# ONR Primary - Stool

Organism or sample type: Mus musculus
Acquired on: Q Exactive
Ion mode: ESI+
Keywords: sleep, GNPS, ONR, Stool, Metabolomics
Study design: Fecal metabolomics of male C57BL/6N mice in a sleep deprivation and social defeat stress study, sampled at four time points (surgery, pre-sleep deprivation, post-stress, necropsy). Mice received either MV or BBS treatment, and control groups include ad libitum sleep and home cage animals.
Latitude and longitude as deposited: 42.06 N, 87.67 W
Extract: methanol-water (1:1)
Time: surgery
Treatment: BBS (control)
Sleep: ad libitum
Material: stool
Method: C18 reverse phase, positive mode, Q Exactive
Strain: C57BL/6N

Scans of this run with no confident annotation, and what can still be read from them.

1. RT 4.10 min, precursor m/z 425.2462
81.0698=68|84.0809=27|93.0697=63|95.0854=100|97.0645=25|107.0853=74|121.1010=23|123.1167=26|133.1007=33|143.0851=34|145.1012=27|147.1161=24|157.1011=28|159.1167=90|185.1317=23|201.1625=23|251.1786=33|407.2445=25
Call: Low-mass fragments fit 159.1167 C12H15+, 157.1011 C12H13+, 147.1161 C11H15+, 145.1012 C11H13+, 143.0851 C11H11+, 133.1007 C10H13+, 123.1167 C9H15+, 121.1010 C9H13+, 107.0853 C8H11+, 97.0645 C6H9O+, 95.0854 C7H11+, 93.0697 C7H9+, 84.0809 C5H10N+, 81.0698 C6H9+. Possible markers: 84.0809 (lysine or pipecolate immonium). Formula candidates: C22H37N2O4S+ (score 0.48, explains 88%). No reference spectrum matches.

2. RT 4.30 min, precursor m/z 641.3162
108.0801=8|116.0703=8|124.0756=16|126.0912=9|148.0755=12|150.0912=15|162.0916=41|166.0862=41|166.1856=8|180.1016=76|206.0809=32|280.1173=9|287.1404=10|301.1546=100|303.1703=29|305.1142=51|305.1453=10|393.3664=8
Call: Low-mass fragments fit 150.0912 C9H12NO+, 126.0912 C7H12NO+, 124.0756 C7H10NO+, 116.0703 C5H10NO2+, 108.0801 C7H10N+. No formula scored well. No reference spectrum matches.

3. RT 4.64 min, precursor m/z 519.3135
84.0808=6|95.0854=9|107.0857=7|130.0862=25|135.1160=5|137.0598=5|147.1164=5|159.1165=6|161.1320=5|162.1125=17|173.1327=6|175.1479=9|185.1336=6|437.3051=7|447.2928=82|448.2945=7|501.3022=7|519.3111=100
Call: Ion C24H48NaO10+, likely [M+Na]+ of C24H48O10; structure open. Another ion of the same compound would help confirm this.
Peaks:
519.3111 C24H48NaO10+ precursor
501.3022 C24H46NaO9+
447.2928 C21H44NaO8+
175.1479 C13H19+
173.1327 C13H17+
161.1320 C12H17+
159.1165 C12H15+
147.1164 C11H15+
137.0598 C8H9O2+
135.1160 C10H15+
107.0857 C8H11+
95.0854 C7H11+

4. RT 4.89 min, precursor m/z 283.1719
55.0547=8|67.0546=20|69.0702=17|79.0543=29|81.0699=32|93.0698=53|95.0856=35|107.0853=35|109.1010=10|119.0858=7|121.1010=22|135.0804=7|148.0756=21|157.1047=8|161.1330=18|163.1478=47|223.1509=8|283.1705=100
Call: Mass differences fit C2H4O2 to 223.1509. Formula candidates: C16H27O2S+ (score 0.80, explains 94%). If C16H27O2S+: peaks explained: 223.1509 C14H23S+, 163.1478 C12H19+, 161.1330 C12H17+, 157.1047 C9H17S+, 135.0804 C9H11O+, 121.1010 C9H13+, 119.0858 C9H11+, 109.1010 C8H13+, 107.0853 C8H11+, 95.0856 C7H11+, 93.0698 C7H9+, 81.0699 C6H9+, 79.0543 C6H7+, 69.0702 C5H9+, 67.0546 C5H7+, 55.0547 C4H7+. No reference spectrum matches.

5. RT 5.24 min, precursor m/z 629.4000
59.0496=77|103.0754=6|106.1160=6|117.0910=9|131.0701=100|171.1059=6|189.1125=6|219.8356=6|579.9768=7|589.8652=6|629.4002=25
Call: Low-mass fragments fit 131.0701 C6H11O3+, 117.0910 C6H13O2+, 103.0754 C5H11O2+, 59.0496 C3H7O+. Formula candidates: C32H57N2O10+ (score 0.41, explains 68%); C35H58NaO8+ (score 0.14, explains 68%). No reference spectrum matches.

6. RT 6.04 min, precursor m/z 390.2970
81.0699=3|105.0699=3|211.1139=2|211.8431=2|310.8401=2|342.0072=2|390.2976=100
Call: Ion formula probably C22H41NNaO3+. Another ion of the same compound would help confirm this.

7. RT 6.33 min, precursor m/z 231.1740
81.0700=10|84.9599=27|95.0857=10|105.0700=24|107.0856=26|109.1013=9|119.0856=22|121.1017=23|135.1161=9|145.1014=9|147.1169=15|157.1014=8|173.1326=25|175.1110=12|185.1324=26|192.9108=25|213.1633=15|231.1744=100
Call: Composition C16H23O+; not identified further.
Chance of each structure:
CC(=CC=O)C1=CC2=C(CCCC2(C)C)CC1 as [M+H]+: 7%
4-[3]-ladderane-butanoic acid, O=C(O)CCCC1CCC2C(C1)C1C3CCC3C21 as [M+H-H2O]+: 4%
other: 89%
Peaks:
231.1744 C16H23O+ precursor
213.1633 C16H21+
185.1324 C14H17+
175.1110 C12H15O+
173.1326 C13H17+
157.1014 C12H13+
147.1169 C11H15+
145.1014 C11H13+
135.1161 C10H15+
121.1017 C9H13+
119.0856 C9H11+
109.1013 C8H13+
107.0856 C8H11+
105.0700 C8H9+
95.0857 C7H11+
81.0700 C6H9+

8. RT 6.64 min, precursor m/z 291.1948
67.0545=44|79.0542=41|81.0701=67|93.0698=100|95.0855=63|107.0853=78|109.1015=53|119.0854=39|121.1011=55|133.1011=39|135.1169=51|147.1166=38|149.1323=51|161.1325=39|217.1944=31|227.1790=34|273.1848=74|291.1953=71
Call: Composition C18H27O3+; not identified further. A better scan would help confirm this.
Peaks:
291.1953 C18H27O3+ precursor
273.1848 C18H25O2+
227.1790 C17H23+
217.1944 C16H25+
161.1325 C12H17+
149.1323 C11H17+
147.1166 C11H15+
135.1169 C10H15+
133.1011 C10H13+
121.1011 C9H13+
119.0854 C9H11+
109.1015 C8H13+
107.0853 C8H11+
95.0855 C7H11+
93.0698 C7H9+
81.0701 C6H9+
79.0542 C6H7+
67.0545 C5H7+

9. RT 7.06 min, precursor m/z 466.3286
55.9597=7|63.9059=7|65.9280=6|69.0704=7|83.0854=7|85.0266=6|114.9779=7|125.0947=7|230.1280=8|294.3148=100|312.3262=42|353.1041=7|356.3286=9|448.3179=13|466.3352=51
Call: Mass differences fit H2O to 448.3179. Low-mass fragments fit 83.0854 C6H11+, 69.0704 C5H9+. Formula candidates: C25H44N3O5+ (score 0.37, explains 74%). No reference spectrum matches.

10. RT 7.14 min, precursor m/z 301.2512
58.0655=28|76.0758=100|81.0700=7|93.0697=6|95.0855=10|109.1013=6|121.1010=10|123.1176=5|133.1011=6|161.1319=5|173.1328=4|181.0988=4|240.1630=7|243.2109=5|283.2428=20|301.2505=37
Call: Low-mass fragments fit 161.1319 C12H17+, 133.1011 C10H13+, 121.1010 C9H13+, 109.1013 C8H13+, 95.0855 C7H11+, 93.0697 C7H9+, 81.0700 C6H9+, 76.0758 C3H10NO+, 58.0655 C3H8N+. No formula scored well. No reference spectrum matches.

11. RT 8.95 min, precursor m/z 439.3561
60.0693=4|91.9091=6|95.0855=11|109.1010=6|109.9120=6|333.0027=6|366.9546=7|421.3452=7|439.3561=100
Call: Composition C30H47O2+; not identified further.

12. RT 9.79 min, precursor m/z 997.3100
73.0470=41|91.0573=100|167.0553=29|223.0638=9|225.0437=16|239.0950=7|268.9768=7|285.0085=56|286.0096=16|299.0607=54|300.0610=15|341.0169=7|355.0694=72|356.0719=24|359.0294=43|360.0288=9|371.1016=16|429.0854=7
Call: Likely siloxane background ion.
